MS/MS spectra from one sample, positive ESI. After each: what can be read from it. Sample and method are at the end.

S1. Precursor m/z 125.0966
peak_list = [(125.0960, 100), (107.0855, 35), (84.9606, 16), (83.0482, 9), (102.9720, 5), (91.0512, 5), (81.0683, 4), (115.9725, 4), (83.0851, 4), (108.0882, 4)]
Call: Ion C8H13O+, likely [M+H]+ of C8H12O; structure open. This scan alone may not settle the call. RT 2.4 min.
Possible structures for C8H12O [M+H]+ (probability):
4% 3-propan-2-ylidenecyclopentan-1-one, CC(C)=C1CCC(=O)C1
4% 3,5-Dimethyl-2-cyclohexen-1-one, CC1=CC(=O)CC(C)C1
4% 2,4-dimethylcyclohex-2-en-1-one, CC1=CC(C)CCC1=O
3% 1-(5-methylcyclopenten-1-yl)ethanone, CC(=O)C1=CCCC1C
3% 2,3-Dimethyl-2-cyclohexen-1-one, CC1=C(C)C(=O)CCC1
82% none of these

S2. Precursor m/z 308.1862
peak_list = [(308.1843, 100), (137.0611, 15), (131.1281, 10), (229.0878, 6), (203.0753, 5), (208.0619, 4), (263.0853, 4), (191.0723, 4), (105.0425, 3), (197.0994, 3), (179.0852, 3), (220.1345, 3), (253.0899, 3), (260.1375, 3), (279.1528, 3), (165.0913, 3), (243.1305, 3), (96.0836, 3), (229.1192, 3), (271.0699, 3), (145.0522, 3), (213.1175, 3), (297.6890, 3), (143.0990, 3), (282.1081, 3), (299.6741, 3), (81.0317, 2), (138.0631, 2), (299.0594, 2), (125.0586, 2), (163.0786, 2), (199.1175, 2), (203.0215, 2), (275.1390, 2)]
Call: Tentative composition C17H26NO4+. This scan alone may not settle the call. RT 2.4 min.

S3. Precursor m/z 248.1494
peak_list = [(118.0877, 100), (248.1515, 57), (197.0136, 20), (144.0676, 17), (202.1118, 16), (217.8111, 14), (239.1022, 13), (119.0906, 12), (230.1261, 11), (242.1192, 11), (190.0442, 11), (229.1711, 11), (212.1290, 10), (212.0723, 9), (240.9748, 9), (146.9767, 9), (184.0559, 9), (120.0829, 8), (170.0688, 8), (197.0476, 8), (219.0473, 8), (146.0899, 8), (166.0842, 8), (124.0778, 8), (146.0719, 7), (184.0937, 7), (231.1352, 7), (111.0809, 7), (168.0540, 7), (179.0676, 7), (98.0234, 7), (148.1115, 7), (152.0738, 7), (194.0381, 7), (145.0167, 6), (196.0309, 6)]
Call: Fragments with one fitting formula: 111.0809 C7H11O+. RT 2.4 min.

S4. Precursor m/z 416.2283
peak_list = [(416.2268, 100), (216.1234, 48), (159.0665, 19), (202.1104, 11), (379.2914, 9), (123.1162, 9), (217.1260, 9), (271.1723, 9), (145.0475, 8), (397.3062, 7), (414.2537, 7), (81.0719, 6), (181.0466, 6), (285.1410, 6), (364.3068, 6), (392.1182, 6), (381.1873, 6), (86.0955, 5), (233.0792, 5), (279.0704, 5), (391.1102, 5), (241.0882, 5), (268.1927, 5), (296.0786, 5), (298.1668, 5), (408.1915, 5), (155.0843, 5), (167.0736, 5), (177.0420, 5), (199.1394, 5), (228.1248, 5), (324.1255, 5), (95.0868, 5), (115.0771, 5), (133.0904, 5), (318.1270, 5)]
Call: Tentative composition C20H34NO8+. This scan alone may not settle the call. RT 2.4 min.

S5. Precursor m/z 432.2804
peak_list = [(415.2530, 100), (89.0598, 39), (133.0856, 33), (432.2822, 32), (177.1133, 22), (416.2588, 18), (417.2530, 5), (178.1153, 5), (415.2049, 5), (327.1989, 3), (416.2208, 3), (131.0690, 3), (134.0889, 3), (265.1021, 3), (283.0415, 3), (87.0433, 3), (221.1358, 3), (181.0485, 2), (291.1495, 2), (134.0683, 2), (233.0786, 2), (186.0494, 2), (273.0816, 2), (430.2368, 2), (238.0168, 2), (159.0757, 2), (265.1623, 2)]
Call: [M+NH4]+ of C18H38O10; best candidate, uncertain: Nonaethylene glycol, OCCOCCOCCOCCOCCOCCOCCOCCOCCO. Another ion of the same compound would help confirm this. RT 2.4 min.

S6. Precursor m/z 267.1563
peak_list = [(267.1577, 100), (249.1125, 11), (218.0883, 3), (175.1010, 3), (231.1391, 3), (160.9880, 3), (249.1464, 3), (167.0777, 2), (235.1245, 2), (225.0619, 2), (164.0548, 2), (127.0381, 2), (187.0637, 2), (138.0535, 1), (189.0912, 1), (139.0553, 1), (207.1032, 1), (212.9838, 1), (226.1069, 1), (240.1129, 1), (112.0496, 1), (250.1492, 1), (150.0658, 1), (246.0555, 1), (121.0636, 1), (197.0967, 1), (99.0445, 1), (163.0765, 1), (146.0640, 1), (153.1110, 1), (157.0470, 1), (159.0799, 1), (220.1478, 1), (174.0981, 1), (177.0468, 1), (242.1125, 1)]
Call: Tentative composition C13H24NaO4+. This scan alone may not settle the call. RT 2.4 min.

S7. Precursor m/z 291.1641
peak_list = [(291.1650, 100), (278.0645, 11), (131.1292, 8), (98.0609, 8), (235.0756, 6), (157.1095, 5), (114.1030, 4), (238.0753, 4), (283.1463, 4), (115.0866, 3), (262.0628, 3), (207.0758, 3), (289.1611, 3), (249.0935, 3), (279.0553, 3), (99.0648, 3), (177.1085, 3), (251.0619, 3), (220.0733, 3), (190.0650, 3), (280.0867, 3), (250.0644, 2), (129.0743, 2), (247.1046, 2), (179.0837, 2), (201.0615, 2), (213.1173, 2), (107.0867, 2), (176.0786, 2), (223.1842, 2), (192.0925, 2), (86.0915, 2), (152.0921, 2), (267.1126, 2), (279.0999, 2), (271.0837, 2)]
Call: Losses from the precursor: C6H6 to 213.1173. Fragments with one fitting formula: 131.1292 C5H15N4+. RT 2.4 min.

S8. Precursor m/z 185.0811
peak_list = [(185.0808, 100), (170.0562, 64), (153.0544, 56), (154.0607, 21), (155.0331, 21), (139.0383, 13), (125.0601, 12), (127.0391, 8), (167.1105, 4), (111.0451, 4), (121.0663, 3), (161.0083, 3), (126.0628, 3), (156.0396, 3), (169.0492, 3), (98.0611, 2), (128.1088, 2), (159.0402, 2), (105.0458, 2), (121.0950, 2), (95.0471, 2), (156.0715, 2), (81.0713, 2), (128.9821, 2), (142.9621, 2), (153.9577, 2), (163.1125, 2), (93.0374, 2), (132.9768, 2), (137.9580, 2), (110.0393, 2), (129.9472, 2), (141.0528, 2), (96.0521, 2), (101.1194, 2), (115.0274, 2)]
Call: Ion C9H13O4+, likely [M+H]+ of C9H12O4; structure open. Likely class: Phenols. RT 2.5 min.
Possible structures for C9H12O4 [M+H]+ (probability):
14% ubiquinol-0, COc1c(O)cc(C)c(O)c1OC
9% 2,4,5-trimethoxyphenol, COc1cc(OC)c(OC)cc1O
6% 3,4,5-Trimethoxyphenol, COc1cc(O)cc(OC)c1OC
4% 2,3,4-trimethoxyphenol, COc1ccc(O)c(OC)c1OC
4% 1,2-dimethoxy-3-methylperoxybenzene, COOc1cccc(OC)c1OC
63% none of these

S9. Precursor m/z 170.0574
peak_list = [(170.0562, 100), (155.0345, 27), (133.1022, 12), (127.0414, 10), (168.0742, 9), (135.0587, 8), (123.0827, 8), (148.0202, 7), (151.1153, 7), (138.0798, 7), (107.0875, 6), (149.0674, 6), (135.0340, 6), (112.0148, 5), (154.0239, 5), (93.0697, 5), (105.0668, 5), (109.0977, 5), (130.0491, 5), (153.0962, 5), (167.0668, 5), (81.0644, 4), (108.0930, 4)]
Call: Fragments with one fitting formula: 155.0345 C7H7O4+, 93.0697 C7H9+. RT 2.5 min.

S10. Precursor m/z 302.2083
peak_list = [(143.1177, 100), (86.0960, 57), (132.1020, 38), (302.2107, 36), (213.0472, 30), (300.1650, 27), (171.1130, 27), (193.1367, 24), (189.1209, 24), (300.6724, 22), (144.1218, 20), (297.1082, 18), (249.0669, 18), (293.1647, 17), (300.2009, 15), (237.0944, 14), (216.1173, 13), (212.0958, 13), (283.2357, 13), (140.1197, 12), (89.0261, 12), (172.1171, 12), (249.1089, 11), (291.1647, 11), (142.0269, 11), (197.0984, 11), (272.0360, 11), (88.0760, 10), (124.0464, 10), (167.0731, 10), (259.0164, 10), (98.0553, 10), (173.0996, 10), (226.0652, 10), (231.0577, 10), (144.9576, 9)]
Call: Tentative composition C14H28N3O4+. Much of the strong signal is not assigned to this ion. RT 2.5 min.

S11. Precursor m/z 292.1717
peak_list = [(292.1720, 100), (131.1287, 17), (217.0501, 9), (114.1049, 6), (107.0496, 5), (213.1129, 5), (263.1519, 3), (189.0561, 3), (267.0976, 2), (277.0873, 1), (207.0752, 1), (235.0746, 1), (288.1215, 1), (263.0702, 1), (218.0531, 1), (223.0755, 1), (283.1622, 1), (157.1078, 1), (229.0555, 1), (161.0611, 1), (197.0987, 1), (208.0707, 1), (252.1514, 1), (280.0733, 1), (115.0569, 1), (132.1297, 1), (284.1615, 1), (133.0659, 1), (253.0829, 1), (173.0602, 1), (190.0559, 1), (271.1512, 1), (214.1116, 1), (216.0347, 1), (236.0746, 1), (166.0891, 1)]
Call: Fragments with one fitting formula: 157.1078 C6H13N4O+, 131.1287 C5H15N4+, 107.0496 C7H7O+. RT 2.5 min.

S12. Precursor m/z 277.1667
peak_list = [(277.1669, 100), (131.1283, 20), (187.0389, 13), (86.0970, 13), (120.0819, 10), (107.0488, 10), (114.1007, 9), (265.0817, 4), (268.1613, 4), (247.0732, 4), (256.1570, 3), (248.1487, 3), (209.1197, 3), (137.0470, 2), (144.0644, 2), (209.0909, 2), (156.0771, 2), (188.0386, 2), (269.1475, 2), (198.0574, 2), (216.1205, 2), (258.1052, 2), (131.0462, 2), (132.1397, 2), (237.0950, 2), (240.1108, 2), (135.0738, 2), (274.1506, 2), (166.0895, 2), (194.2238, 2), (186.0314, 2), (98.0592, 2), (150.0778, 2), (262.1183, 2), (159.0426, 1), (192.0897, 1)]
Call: Fragments with one fitting formula: 131.1283 C5H15N4+, 86.0970 C5H12N+. RT 2.5 min.

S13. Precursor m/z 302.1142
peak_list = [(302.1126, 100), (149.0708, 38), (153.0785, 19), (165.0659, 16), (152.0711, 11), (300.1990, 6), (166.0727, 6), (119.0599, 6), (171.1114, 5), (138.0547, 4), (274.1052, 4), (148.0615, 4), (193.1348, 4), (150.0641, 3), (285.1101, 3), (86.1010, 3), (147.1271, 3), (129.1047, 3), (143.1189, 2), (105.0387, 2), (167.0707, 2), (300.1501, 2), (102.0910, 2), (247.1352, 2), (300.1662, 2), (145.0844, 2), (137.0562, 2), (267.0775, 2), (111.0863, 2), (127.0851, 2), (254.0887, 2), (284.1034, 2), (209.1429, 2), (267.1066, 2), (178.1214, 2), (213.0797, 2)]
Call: Ion C15H16N3O4+, likely [M+H]+ of C15H15N3O4; structure open. RT 2.5 min.
Possible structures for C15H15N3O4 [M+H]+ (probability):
53% Cc1ncc(CO)c(C=NNc2ccc(C(=O)O)cc2)c1O
8% Cc1ncc(CO)c(C=NN=Cc2ccc(O)c(O)c2)c1O
39% none of these

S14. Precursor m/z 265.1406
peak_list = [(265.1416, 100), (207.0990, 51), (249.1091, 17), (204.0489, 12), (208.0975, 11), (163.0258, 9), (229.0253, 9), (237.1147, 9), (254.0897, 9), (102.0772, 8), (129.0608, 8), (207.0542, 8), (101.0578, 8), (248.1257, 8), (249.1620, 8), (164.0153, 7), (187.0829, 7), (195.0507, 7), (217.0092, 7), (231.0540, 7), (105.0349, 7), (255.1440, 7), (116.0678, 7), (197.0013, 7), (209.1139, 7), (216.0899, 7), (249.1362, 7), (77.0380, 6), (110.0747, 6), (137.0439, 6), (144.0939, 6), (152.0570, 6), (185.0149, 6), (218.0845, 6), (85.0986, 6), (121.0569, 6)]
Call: Tentative composition C13H22NaO4+. This scan alone may not settle the call. RT 2.5 min.

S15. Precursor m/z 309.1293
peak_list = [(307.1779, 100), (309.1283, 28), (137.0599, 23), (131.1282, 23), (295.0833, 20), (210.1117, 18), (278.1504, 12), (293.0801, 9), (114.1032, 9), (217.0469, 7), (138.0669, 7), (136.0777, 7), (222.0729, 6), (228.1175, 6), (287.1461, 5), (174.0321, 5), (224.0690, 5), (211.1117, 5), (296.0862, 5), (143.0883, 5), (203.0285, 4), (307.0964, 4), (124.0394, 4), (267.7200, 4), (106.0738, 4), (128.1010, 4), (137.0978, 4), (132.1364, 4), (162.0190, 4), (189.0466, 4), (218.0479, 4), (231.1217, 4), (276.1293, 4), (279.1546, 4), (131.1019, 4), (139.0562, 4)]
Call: Tentative composition C14H22NaO6+. This scan alone may not settle the call. RT 2.5 min.

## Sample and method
Species: Homo sapiens
Acquired on: maXis
Study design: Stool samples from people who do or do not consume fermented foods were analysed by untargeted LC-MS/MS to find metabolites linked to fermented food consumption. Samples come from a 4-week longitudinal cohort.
Run details: material: feces
Study: Danone fermentation study
Keywords: fecal, fermentation, fermented foods
